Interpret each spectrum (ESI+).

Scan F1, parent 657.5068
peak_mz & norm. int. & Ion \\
319.2248 & 527 & C18H32NaO3+ \\
369.0971 & 51 &  \\
375.2496 & 86 & C21H36NaO4+ \\
657.5060 & 999 & C39H70NaO6+ precursor \\
Call: Ion formula probably C39H70NaO6+. A better scan would help confirm this. Estimated probability 0.83. It comes off at 10.0 min.

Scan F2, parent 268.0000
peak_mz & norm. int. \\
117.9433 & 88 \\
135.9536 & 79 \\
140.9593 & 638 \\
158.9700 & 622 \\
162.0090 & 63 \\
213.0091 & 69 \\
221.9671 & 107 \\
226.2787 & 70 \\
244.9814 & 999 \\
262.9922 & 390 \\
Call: Reads as inorganic or metal-containing ion. Estimated probability 0.80. It comes off at 10.1 min.

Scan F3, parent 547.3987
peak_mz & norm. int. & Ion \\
57.0704 & 272 & C4H9+ \\
69.0737 & 60 &  \\
71.0858 & 472 & C5H11+ \\
72.8778 & 62 &  \\
91.9147 & 69 &  \\
132.8383 & 60 &  \\
193.0132 & 979 & C9H5O5+ \\
217.8211 & 71 &  \\
305.1375 & 999 & C17H21O5+ \\
Call: C33H55O6+; most likely C33H54O6 as [M+H]+. No structure assigned. Estimated probability 0.99. It comes off at 10.1 min.
Possible structures for C33H54O6 [M+H]+ (probability): 30% Tris(2-ethylhexyl)trimellitate, CCCCC(CC)COC(=O)c1ccc(C(=O)OCC(CC)CCCC)c(C(=O)OCC(CC)CCCC)c1; 12% tris(6-methylheptyl) benzene-1,2,4-tricarboxylate, CC(C)CCCCCOC(=O)c1ccc(C(=O)OCCCCCC(C)C)c(C(=O)OCCCCCC(C)C)c1; 11% trioctyl benzene-1,2,4-tricarboxylate, CCCCCCCCOC(=O)c1ccc(C(=O)OCCCCCCCC)c(C(=O)OCCCCCCCC)c1; 4% tris(2-ethylhexyl) benzene-1,2,3-tricarboxylate, CCCCC(CC)COC(=O)c1cccc(C(=O)OCC(CC)CCCC)c1C(=O)OCC(CC)CCCC; 4% tris(6-methylheptyl) benzene-1,2,3-tricarboxylate, CC(C)CCCCCOC(=O)c1cccc(C(=O)OCCCCCC(C)C)c1C(=O)OCCCCCC(C)C; 39% none of these

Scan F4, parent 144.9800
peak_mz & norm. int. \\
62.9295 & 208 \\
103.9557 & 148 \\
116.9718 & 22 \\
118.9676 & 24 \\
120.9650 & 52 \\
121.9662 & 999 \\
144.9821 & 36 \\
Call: Reads as inorganic or metal-containing ion. Estimated probability 0.80. It comes off at 10.1 min.

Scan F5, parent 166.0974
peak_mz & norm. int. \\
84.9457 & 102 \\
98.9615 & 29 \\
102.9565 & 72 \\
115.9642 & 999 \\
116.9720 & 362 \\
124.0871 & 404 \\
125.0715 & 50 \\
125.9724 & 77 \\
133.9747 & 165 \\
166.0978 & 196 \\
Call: Ion formula C8H12N3O+; adduct and structure open. A better scan would help confirm this. Some main peaks are unassigned, so the spectrum may be mixed. It comes off at 10.2 min.

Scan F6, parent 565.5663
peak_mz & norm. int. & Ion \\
96.9683 & 56 &  \\
263.0773 & 59 &  \\
281.2945 & 232 & C18H37N2+ \\
282.2793 & 890 & C18H36NO+ \\
309.3265 & 367 & C20H41N2+ \\
310.3096 & 999 & C20H40NO+ \\
311.3137 & 70 &  \\
327.3364 & 123 & C20H43N2O+ \\
513.8854 & 64 &  \\
565.5692 & 68 & C36H73N2O2+ precursor \\
Call: [M+H]+ of C36H72N2O2; probably N-[2-(hexadecanoylamino)ethyl]octadecanamide, CCCCCCCCCCCCCCCCCC(=O)NCCNC(=O)CCCCCCCCCCCCCCC or a near isomer. Class: Fatty Acyls. Estimated probability 0.73. It comes off at 10.2 min.
Possible structures for C36H72N2O2 [M+H]+ (probability): 73% N-[2-(hexadecanoylamino)ethyl]octadecanamide, CCCCCCCCCCCCCCCCCC(=O)NCCNC(=O)CCCCCCCCCCCCCCC; 27% none of these

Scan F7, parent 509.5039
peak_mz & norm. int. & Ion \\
95.0385 & 70 &  \\
149.1904 & 78 &  \\
225.8621 & 77 &  \\
226.2161 & 137 & C14H28NO+ \\
253.2645 & 135 & C16H33N2+ \\
254.2481 & 999 & C16H32NO+ \\
271.2733 & 106 &  \\
281.2958 & 138 & C18H37N2+ \\
282.2787 & 874 & C18H36NO+ \\
413.6750 & 84 &  \\
Call: C32H65N2O2+; most likely C32H64N2O2 as [M+H]+. No structure assigned. Class: Fatty Acyls. Estimated probability 0.90. It comes off at 10.3 min.
Possible structures for C32H64N2O2 [M+H]+ (probability): 50% N-[2-(tetradecanoylamino)ethyl]hexadecanamide, CCCCCCCCCCCCCCCC(=O)NCCNC(=O)CCCCCCCCCCCCC; 50% none of these

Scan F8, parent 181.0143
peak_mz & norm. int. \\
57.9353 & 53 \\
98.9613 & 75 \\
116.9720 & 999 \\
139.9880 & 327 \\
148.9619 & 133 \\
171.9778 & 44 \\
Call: Reads as inorganic or metal-containing ion. Estimated probability 0.80. It comes off at 10.3 min.

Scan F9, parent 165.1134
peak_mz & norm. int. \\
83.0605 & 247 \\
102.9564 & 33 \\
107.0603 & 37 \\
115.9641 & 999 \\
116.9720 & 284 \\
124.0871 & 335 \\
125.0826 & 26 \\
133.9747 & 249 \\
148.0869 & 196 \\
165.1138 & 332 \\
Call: Ion formula probably C8H13N4+. A better scan would help confirm this. Some main peaks are unassigned, so the spectrum may be mixed. It comes off at 10.3 min.

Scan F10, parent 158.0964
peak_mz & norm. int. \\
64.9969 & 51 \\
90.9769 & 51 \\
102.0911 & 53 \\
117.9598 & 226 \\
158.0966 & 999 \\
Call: Reads as inorganic or metal-containing ion. A better scan would help confirm this. Estimated probability 0.78. It comes off at 10.3 min.

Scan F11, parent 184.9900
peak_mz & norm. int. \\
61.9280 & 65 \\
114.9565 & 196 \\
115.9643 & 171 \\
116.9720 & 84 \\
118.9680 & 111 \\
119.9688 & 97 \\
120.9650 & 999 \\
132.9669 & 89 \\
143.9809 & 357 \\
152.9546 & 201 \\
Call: Reads as inorganic or metal-containing ion. Estimated probability 0.80. It comes off at 10.3 min.

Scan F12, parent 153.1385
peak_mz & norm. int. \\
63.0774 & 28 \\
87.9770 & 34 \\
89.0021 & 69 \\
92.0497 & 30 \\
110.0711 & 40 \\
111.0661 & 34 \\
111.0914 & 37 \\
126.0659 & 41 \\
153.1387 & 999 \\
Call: Ion formula probably C9H17N2+. A better scan would help confirm this. It comes off at 10.4 min.

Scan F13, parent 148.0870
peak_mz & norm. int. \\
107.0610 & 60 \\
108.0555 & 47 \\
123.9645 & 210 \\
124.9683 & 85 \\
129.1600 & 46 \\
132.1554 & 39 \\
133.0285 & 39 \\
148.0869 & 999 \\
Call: Ion formula C8H10N3+; adduct and structure open. A better scan would help confirm this. It comes off at 10.4 min.

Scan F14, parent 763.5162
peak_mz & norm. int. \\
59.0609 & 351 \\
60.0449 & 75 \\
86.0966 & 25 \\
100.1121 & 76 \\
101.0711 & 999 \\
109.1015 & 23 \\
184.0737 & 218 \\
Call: Small ions: 101.0711 C4H9N2O+, 100.1121 C6H14N+, 60.0449 C2H6NO+, 59.0609 C2H7N2+. It comes off at 10.5 min.

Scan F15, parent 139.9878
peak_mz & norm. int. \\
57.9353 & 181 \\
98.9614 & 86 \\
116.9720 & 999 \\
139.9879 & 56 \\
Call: Reads as inorganic or metal-containing ion. Estimated probability 0.80. It comes off at 10.5 min.

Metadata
Source: Mus musculus
Mass spectrometer: Q Exactive
Preparation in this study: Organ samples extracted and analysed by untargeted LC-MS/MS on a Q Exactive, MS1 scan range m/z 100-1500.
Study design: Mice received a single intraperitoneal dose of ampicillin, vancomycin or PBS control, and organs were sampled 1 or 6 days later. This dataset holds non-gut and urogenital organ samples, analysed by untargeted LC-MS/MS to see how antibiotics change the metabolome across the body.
Sample: material: thymus; sex: female
Dataset: ABX 3D Mouse Plates 22-28
Accession: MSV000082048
